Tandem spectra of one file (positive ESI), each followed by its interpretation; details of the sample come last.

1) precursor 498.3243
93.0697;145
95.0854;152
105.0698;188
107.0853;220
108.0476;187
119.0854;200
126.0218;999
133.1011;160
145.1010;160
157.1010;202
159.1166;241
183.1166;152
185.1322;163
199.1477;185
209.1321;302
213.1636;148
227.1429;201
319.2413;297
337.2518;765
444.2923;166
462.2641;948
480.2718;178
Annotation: Precursor loses 3 H2O to 444.2923. Fragments: 337.2518 C24H33O+, 319.2413 C24H31+, 209.1321 C16H17+, 159.1166 C12H15+, 126.0218 C2H8NO3S+, 107.0853 C8H11+. Ion formula probably C27H48NO5S+. Estimated probability 0.55. Retention time: 5.6 min.
Candidates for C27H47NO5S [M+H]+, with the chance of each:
  CC(CCC(=O)NCCS(=O)(=O)O)C1CCC2C3CC(C)C4CC(O)CCC4(C)C3CCC12C, p=5%
  CC1CCC2(C)C(C1)CC(O)C1C2CCC2(C)C(C(C)CCC(=O)NCCS(=O)(=O)O)CCC12, p=4%
  COC1CCC2(C)C(CCC3C2CCC2(C)C(C(C)CCC(=O)NCCS(=O)(=O)O)CCC32)C1 (in silico), p=4%
  CC1CC2CC(O)CCC2(C)C2CCC3(C)C(C(C)CCC(=O)NCCS(=O)(=O)O)CCC3C12 (in silico), p=4%
  CC(CCC(=O)NCCS(=O)(=O)O)C1CCC2C1(C)CCC1C3(C)CCCCC3CC(O)C12C, p=4%
  not listed, p=79%

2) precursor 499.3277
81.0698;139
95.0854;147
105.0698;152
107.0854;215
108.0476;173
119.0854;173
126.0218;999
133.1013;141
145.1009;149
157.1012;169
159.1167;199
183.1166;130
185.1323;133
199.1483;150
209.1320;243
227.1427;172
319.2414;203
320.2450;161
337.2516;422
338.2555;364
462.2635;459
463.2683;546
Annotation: Ion C27H48NO5S+, likely [M+H]+ of C27H47NO5S; structure open. Likely class: Steroids and steroid derivatives. The selected precursor is its M+1 isotope peak. Estimated probability 0.89. Retention time: 5.6 min.

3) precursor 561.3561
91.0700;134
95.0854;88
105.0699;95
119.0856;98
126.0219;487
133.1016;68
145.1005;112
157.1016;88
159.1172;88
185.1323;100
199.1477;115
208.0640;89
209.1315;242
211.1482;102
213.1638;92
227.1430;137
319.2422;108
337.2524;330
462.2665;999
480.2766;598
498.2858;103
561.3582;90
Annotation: Main product ions: 480.2766 C26H42NO5S+, 462.2665 C26H40NO4S+. Ion C28H53N2O7S+, likely [M+NH4]+ of C28H49NO7S; structure open. Likely class: Steroids and steroid derivatives. Estimated probability 0.84. Retention time: 5.6 min.
Candidates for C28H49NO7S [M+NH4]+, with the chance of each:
  CCOC1CCC2(C)C(C1)CC(O)C1C2CC(O)C2(C)C(C(C)CCC(=O)NCCS(=O)(=O)O)CCC12 (in silico), p=7%
  CCOC1CC2CC(O)CCC2(C)C2CC(O)C3(C)C(C(C)CCC(=O)NCCS(=O)(=O)O)CCC3C12 (in silico), p=6%
  not listed, p=87%

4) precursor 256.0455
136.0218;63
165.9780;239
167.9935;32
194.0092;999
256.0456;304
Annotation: Main product ions: 194.0092 C9H8NS2+, 165.9780 C7H4NS2+, 136.0218 C7H6NS+. Likely 2-[2-(1,3-benzothiazol-2-ylsulfanyl)ethoxy]ethanol, OCCOCCSc1nc2ccccc2s1 (C11H13NO2S2, [M+H]+). Likely class: Benzothiazoles. Estimated probability 0.79. Retention time: 5.6 min.
Candidates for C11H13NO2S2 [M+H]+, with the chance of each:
  2-[2-(1,3-benzothiazol-2-ylsulfanyl)ethoxy]ethanol, OCCOCCSc1nc2ccccc2s1, p=79%
  not listed, p=21%

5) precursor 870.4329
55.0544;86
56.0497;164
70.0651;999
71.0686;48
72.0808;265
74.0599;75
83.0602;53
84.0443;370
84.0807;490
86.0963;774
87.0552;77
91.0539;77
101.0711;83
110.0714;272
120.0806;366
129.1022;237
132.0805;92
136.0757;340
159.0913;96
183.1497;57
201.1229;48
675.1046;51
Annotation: Small ions: 86.0963 C5H12N+, 84.0807 C5H10N+, 70.0651 C4H8N+. Retention time: 5.6 min.

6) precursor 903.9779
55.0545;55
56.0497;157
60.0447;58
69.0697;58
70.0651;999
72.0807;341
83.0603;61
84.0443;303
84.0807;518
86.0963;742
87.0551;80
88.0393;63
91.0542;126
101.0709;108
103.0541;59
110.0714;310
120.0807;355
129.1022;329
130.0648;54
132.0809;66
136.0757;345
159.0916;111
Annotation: Small ions: 86.0963 C5H12N+, 84.0807 C5H10N+, 70.0651 C4H8N+. Retention time: 5.6 min.

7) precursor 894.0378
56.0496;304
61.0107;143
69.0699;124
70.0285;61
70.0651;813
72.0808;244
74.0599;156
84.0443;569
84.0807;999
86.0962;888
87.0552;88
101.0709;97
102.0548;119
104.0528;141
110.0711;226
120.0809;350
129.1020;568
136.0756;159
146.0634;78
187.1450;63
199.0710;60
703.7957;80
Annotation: Small ions: 86.0962 C5H12N+, 84.0807 C5H10N+, 70.0651 C4H8N+. Retention time: 5.6 min.

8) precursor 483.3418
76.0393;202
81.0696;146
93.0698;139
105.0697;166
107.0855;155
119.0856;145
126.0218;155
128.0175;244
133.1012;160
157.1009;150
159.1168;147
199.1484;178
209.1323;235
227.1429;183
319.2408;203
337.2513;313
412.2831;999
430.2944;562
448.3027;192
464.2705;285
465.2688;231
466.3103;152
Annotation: Fragment formulas: 430.2944 C26H40NO4+, 412.2831 C26H38NO3+, 337.2513 C24H33O+. Tentatively glycocholic acid, CC(CCC(=O)NCC(=O)O)C1CCC2C3C(O)CC4CC(O)CCC4(C)C3CC(O)C12C (C26H43NO6, [M+NH4]+). Likely class: Steroids and steroid derivatives. Estimated probability 0.69. Retention time: 5.7 min.
Candidates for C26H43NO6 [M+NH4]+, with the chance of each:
  glycocholic acid, CC(CCC(=O)NCC(=O)O)C1CCC2C3C(O)CC4CC(O)CCC4(C)C3CC(O)C12C, p=69%
  CC(CCC(=O)NCC(=O)O)C1CCC2C3(O)CCC4CC(O)CCC4(C)C3CC(O)C12C, p=7%
  CC(CCC(=O)NCC(=O)O)C1CCC2C3CC(O)C4C(O)CCCC4(C)C3CC(O)C12C, p=4%
  not listed, p=20%

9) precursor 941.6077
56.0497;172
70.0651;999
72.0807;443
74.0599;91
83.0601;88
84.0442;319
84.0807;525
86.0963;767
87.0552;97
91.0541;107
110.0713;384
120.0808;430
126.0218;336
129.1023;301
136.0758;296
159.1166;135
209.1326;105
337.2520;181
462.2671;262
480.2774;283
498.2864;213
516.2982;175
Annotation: Ion formula probably C54H89N2O7S2+. Another ion of the same compound would help confirm this. Estimated probability 0.71. Retention time: 5.7 min.

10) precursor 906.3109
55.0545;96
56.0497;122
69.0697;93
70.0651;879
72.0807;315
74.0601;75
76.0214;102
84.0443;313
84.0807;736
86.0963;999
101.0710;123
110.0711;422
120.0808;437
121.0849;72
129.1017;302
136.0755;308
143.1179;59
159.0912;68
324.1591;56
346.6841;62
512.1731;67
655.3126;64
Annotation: Small ions: 86.0963 C5H12N+, 84.0807 C5H10N+, 70.0651 C4H8N+. Retention time: 5.7 min.

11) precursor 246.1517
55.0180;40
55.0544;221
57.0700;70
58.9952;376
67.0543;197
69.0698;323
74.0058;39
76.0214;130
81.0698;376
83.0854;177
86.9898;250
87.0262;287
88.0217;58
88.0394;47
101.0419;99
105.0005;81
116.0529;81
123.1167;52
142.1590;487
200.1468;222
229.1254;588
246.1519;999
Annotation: Precursor loses NH3 to 229.1254, CH2O2 to 200.1468. Fragments: 229.1254 C12H21O2S+, 142.1590 C9H20N+, 81.0698 C6H9+, 58.9952 C2H3S+. Likely 2-octyl-1,3-thiazolidine-4-carboxylic acid, CCCCCCCCC1NC(C(=O)O)CS1 (C12H23NO2S, [M+H]+). Likely class: Carboxylic acids and derivatives. Estimated probability 0.70. Retention time: 5.7 min.
Candidates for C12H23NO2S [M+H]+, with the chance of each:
  2-octyl-1,3-thiazolidine-4-carboxylic acid, CCCCCCCCC1NC(C(=O)O)CS1, p=70%
  not listed, p=30%

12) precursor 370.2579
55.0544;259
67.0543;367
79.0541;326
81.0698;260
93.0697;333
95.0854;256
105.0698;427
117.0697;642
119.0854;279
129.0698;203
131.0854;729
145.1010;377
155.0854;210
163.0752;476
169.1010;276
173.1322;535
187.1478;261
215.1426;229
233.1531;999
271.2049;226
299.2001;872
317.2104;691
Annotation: The ion is C20H36NO5+. Likely class: Fatty Acyls. Estimated probability 1.00. Retention time: 5.8 min.

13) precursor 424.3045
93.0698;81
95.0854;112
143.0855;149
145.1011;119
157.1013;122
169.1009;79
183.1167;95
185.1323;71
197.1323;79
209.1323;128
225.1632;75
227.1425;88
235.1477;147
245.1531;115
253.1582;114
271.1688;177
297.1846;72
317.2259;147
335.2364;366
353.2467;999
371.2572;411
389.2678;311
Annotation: Precursor loses H2O + NH3 to 389.2678. Main product ions: 389.2678 C24H37O4+, 371.2572 C24H35O3+, 353.2467 C24H33O2+, 335.2364 C24H31O+, 209.1323 C16H17+, 143.0855 C11H11+. Tentatively 7-Ketodeoxycholic acid, CC(CCC(=O)O)C1CCC2C3C(=O)CC4CC(O)CCC4(C)C3CC(O)C12C (C24H38O5, [M+NH4]+). Likely class: Steroids and steroid derivatives. Estimated probability 0.65. Retention time: 5.8 min.
Candidates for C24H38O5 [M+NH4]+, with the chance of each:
  7-Ketodeoxycholic acid, CC(CCC(=O)O)C1CCC2C3C(=O)CC4CC(O)CCC4(C)C3CC(O)C12C, p=65%
  not listed, p=35%

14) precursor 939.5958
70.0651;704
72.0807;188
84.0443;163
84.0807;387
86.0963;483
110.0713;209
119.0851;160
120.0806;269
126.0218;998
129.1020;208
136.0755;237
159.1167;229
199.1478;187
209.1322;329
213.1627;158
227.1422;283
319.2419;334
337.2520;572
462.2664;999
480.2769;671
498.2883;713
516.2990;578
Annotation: Small ions: 86.0963 C5H12N+, 84.0807 C5H10N+, 70.0651 C4H8N+. Retention time: 5.8 min.

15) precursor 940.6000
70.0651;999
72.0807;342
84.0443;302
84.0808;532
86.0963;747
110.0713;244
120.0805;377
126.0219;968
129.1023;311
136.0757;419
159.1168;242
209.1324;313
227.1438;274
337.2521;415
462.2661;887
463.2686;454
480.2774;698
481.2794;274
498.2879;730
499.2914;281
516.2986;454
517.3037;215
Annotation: Small ions: 86.0963 C5H12N+, 84.0808 C5H10N+, 70.0651 C4H8N+. Retention time: 5.8 min.

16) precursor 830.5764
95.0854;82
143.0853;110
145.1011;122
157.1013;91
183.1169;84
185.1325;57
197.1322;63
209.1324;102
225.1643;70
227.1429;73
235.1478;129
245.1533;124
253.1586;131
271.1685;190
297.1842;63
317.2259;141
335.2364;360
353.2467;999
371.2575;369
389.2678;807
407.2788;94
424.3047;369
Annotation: Tentatively 3-Dehydrocholic acid, CC(CCC(=O)O)C1CCC2C3C(O)CC4CC(=O)CCC4(C)C3CC(O)C12C (C24H38O5, [2M+NH4]+). Likely class: Steroids and steroid derivatives. Another ion of the same compound would help confirm this. Estimated probability 0.50. Retention time: 5.8 min.

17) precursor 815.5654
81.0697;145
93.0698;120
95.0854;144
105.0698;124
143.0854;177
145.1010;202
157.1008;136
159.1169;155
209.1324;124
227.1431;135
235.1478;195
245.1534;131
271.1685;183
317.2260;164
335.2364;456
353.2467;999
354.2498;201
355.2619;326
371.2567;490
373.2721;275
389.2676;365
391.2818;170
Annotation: Ion formula probably C48H79O10+. Another ion of the same compound would help confirm this. Estimated probability 0.62. Retention time: 5.8 min.

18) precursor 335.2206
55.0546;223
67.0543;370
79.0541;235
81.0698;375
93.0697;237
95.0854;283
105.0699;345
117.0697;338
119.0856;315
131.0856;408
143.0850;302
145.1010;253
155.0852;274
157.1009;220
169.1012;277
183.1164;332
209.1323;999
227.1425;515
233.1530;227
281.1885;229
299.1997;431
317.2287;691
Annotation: Precursor loses 2 H2O to 299.1997, 3 H2O to 281.1885. Main product ions: 299.1997 C20H27O2+, 131.0856 C10H11+, 81.0698 C6H9+, 67.0543 C5H7+. Ion formula probably C20H31O4+. Estimated probability 0.81. Retention time: 5.8 min.
Candidates, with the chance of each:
  PGD2 (LMFA03010004), CCCCCC(O)C=CC1C(=O)CC(O)C1CC=CCCCC(=O)O as [M+H-H2O]+, p=7%
  O=C(O)CCCC=CCC1C(=O)C=CC1C=CCCCCCCO as [M+H]+, p=3%
  not listed, p=90%

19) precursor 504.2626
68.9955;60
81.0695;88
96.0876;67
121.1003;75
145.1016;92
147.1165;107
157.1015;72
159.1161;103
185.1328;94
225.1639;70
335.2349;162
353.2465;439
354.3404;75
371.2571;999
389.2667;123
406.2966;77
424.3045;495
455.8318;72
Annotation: Assigned ions: 424.3045 C24H42NO5+, 159.1161 C12H15+, 147.1165 C11H15+. Ion formula probably C24H42NO8S+. Retention time: 5.8 min.

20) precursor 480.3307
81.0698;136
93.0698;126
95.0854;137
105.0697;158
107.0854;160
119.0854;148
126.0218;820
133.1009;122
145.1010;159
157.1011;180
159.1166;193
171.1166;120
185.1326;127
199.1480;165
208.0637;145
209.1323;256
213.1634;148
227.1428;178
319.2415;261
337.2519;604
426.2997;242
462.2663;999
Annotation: Precursor loses 3 H2O to 426.2997. Fragment formulas: 426.2997 C27H40NO3+, 337.2519 C24H33O+, 319.2415 C24H31+, 209.1323 C16H17+, 159.1166 C12H15+, 157.1011 C12H13+. Ion formula probably C27H46NO6+. Likely class: Steroids and steroid derivatives. Estimated probability 0.80. Retention time: 5.8 min.

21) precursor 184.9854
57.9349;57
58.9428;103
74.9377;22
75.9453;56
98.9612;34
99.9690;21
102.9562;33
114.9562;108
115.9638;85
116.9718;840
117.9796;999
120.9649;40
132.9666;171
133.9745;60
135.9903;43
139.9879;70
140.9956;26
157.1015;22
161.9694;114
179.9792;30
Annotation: Likely inorganic or metal-containing ion. Estimated probability 0.80. Retention time: 5.8 min.

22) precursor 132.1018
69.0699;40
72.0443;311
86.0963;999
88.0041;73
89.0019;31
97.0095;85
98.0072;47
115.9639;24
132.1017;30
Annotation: Precursor loses CH2O2 to 86.0963. Peaks explained: 86.0963 C5H12N+, 72.0443 C3H6NO+, 69.0699 C5H9+. Tentatively Leucine, CC(C)CC(N)C(=O)O or a related isomer (C6H13NO2, [M+H]+). Likely class: Carboxylic acids and derivatives. Estimated probability 0.68. Retention time: 5.9 min.
Candidates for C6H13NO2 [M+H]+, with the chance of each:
  Leucine, CC(C)CC(N)C(=O)O, p=68%
  Isoleucine, CCC(C)C(N)C(=O)O, p=4%
  not listed, p=28%

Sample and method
Source: Mus musculus
Mass spectrometer: Q Exactive
Sample metadata: extract: 70% methanol; material: ileum
Study: BAAT knockout mouse metabolome
